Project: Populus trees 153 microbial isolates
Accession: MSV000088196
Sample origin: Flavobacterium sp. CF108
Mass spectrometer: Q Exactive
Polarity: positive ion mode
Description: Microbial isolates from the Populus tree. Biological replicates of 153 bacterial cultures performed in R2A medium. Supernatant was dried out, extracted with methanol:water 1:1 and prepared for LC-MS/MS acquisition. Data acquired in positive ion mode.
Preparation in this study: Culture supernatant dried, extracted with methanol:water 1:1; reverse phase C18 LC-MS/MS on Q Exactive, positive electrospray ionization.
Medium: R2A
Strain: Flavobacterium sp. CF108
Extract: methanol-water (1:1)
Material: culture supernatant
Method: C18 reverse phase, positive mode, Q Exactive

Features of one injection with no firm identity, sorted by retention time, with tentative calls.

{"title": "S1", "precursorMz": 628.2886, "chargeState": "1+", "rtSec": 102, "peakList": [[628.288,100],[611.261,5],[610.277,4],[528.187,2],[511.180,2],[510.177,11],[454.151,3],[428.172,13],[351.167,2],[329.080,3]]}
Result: Losses from the precursor: NH3 to 611.261, H2O to 610.277. Candidate ion formulas, none certain: C32H42N3O10+, score 0.42. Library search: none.

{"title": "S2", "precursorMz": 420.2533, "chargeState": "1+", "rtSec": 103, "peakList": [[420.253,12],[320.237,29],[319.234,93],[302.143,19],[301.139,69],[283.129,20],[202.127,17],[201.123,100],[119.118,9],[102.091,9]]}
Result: C18H35N4O7+; most likely C18H34N4O7 as [M+H]+. No structure assigned. What was isolated is the M+1 isotope of that ion.

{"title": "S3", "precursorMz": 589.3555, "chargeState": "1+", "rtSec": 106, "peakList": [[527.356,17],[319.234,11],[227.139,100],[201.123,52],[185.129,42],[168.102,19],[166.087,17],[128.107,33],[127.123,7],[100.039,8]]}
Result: Fragments: 227.139 C11H19N2O3+, 201.123 C9H17N2O3+, 185.129 C9H17N2O2+. Tentative composition C26H49N6O9+.

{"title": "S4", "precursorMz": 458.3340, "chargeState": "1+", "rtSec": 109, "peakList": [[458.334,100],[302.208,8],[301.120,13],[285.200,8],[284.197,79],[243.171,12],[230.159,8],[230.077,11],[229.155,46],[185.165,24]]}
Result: No formula scored well. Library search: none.

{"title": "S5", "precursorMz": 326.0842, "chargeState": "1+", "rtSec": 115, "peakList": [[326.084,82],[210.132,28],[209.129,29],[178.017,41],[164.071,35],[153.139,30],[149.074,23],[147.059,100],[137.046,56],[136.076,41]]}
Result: Fragments: 147.059 C5H11N2OS+, 137.046 C5H13S2+, 136.076 C8H10NO+. Tentative composition C10H20N3O5S2+.

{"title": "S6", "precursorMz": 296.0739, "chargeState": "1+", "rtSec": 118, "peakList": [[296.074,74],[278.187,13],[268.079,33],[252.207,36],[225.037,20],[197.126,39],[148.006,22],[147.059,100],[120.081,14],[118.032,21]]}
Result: Losses from the precursor: CO to 268.079. No formula scored well. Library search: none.

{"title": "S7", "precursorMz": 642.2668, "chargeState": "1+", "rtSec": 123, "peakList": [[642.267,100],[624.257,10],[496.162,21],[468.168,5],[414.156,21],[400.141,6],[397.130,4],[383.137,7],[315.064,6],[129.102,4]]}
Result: Losses from the precursor: H2O to 624.257. Small ions: 129.102 C6H13N2O+. Candidate ion formulas, none certain: C33H36N7O7+, score 0.12. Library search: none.

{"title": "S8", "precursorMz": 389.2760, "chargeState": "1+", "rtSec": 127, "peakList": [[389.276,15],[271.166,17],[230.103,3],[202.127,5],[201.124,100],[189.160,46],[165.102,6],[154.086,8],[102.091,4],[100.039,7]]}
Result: Tentatively CCCC(=O)N(O)CCCCCNC(=O)CCC(=O)N(O)CCCCCN or a related isomer (C18H36N4O5, [M+H]+). Class: Fatty Acyls.
Ranked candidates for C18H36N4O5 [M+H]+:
CCCC(=O)N(O)CCCCCNC(=O)CCC(=O)N(O)CCCCCN, p=0.32
something else, p=0.68

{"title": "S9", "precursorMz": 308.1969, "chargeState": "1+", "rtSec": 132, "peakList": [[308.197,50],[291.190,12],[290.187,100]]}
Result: Losses from the precursor: H2O to 290.187. C16H26N3O3+; most likely C16H25N3O3 as [M+H]+. No structure assigned.

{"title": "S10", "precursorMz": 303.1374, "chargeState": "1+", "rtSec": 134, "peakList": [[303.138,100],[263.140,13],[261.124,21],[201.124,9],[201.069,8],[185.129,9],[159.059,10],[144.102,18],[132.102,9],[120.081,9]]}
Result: Tentative composition C13H23N2O4S+. Another ion of the same compound would help confirm this.

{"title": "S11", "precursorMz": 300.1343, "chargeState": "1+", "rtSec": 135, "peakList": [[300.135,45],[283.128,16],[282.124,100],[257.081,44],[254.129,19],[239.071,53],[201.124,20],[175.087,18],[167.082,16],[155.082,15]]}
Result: Losses from the precursor: H2O to 282.124, CH2O2 to 254.129. Peaks explained: 282.124 C16H16N3O2+, 239.071 C15H11O3+. C16H18N3O3+; most likely C16H17N3O3 as [M+H]+. No structure assigned.

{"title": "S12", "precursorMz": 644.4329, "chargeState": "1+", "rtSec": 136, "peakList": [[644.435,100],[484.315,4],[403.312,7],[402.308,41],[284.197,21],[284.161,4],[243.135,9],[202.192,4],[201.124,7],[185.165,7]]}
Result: No formula scored well. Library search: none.

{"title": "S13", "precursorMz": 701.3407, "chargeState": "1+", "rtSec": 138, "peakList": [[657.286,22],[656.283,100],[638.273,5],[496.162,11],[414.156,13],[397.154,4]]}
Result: Losses from the precursor: C2H7N to 656.283. No formula scored well. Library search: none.

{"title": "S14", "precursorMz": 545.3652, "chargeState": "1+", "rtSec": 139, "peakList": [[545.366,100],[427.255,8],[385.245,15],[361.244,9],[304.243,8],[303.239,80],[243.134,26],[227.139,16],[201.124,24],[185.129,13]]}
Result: Tentatively CC(=O)N(O)CCCCCNC(=O)CCC(=O)NCCCCCNC(=O)CCC(=O)N(O)CCCCCN or a related isomer (C25H48N6O7, [M+H]+).
Ranked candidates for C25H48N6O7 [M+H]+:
CC(=O)N(O)CCCCCNC(=O)CCC(=O)N(O)CCCCCNC(=O)CCC(=O)NCCCCCN, p=0.15
CC(=O)NCCCCCNC(=O)CCC(=O)N(O)CCCCCNC(=O)CCC(=O)N(O)CCCCCN, p=0.08
CC(=O)N(O)CCCCCNC(=O)CCC(=O)NCCCCCNC(=O)CCC(=O)N(O)CCCCCN, p=0.05
something else, p=0.72

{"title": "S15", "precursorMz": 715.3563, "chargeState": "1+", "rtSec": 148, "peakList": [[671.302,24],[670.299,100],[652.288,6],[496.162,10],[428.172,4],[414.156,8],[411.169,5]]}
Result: Losses from the precursor: C2H7N to 670.299. Candidate ion formulas, none certain: C39H52N2NaO9+, score 0.11. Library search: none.

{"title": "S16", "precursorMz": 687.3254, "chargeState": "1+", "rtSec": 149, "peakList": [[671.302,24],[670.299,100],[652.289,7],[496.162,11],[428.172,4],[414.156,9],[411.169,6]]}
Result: Losses from the precursor: NH3 to 670.299. Candidate ion formulas, none certain: C37H48N2NaO9+, score 0.59; C34H47N4O11+, score 0.18; C41H46F3N2O2S+, score 0.11. Top candidate: [M+Na]+ of C37H48N2O9. Assuming C37H48N2NaO9+: fragments: 670.299 C37H45NNaO9+, 496.162 C26H26NO9+, 414.156 C22H24NO7+. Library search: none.

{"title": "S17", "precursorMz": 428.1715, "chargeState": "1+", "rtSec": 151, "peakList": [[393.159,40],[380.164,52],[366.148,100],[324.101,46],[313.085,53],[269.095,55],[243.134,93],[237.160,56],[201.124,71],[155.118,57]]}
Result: Small ions: 155.118 C8H15N2O+. No formula scored well. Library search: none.

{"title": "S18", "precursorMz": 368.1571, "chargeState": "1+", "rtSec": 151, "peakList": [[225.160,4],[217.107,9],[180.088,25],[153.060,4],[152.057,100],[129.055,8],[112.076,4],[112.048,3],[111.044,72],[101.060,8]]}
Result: C15H22N5O6+; most likely C15H21N5O6 as [M+H]+. No structure assigned.

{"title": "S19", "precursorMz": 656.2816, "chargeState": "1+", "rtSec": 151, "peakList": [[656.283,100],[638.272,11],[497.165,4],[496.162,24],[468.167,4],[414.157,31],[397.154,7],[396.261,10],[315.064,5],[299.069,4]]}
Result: Losses from the precursor: H2O to 638.272. Candidate ion formulas, none certain: C33H42N3O11+, score 0.16. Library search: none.

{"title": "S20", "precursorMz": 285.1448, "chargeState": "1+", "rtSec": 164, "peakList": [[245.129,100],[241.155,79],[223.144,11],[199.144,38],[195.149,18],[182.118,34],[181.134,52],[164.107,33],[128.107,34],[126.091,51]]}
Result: Losses from the precursor: CO2 to 241.155, C3H2O3 to 199.144. Fragments: 241.155 C12H21N2O3+, 181.134 C10H17N2O+. Ion formula C13H21N2O5+; adduct and structure open.

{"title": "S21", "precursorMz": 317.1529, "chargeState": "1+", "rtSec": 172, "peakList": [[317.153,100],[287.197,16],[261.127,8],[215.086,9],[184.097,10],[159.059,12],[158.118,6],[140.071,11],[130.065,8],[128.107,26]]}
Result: Small ions: 140.071 C7H10NO2+, 130.065 C9H8N+, 128.107 C7H14NO+. Commonly read as 130.065 (indole methylene), though other structures fit. No formula scored well. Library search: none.

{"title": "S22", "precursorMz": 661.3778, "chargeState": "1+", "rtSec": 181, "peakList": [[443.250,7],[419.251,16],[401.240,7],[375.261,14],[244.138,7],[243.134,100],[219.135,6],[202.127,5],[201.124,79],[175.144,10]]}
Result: Tentatively N-Succinyldesferrioxamine B, CC(=O)N(O)CCCCCNC(=O)CCC(=O)N(O)CCCCCNC(=O)CCC(=O)N(O)CCCCCNC(=O)CCC(=O)O (C29H52N6O11, [M+H]+).
Ranked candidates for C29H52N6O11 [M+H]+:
N-Succinyldesferrioxamine B, CC(=O)N(O)CCCCCNC(=O)CCC(=O)N(O)CCCCCNC(=O)CCC(=O)N(O)CCCCCNC(=O)CCC(=O)O, p=0.52
something else, p=0.48

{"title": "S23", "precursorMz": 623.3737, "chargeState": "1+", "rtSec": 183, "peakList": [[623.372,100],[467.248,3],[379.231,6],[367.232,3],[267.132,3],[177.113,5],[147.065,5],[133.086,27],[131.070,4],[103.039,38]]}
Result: C28H52N6NaO8+; most likely C28H52N6O8 as [M+Na]+. No structure assigned. Another ion of the same compound would help confirm this.

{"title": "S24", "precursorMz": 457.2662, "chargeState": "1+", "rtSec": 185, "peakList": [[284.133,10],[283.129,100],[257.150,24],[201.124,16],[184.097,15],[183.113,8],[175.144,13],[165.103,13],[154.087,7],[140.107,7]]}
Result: Tentative composition C21H37N4O7+.

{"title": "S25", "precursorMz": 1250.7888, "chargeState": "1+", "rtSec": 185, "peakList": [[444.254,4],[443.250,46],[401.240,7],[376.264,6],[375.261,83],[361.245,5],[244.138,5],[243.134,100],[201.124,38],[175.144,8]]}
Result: C56H108N13O18+; most likely C28H52N6O9 as [2M+NH4]+. No structure assigned. Another ion of the same compound would help confirm this.

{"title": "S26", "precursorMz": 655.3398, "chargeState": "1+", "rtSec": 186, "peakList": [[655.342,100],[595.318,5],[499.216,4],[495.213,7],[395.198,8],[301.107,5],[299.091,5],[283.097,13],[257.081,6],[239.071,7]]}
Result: Losses from the precursor: C2H4O2 to 595.318. No formula scored well. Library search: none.

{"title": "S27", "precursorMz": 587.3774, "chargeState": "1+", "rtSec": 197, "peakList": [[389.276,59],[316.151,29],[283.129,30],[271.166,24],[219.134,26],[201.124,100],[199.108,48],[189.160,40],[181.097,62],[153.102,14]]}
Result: Small ions: 153.102 C8H13N2O+. Candidate ion formulas, none certain: C27H51N6O8+, score 0.33. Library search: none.

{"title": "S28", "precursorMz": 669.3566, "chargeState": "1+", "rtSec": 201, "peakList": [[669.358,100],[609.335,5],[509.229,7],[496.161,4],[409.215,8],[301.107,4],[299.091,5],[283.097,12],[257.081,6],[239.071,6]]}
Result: Losses from the precursor: C2H4O2 to 609.335. No formula scored well. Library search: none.

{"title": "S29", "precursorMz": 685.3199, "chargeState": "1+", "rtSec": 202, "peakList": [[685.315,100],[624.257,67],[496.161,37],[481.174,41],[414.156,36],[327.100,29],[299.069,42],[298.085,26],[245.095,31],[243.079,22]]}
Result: No formula scored well. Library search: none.

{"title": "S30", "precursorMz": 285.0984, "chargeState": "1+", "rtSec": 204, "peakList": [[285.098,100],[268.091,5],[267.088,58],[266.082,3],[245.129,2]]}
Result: Losses from the precursor: H2O to 267.088. C14H13N4O3+; most likely C14H12N4O3 as [M+H]+. No structure assigned.
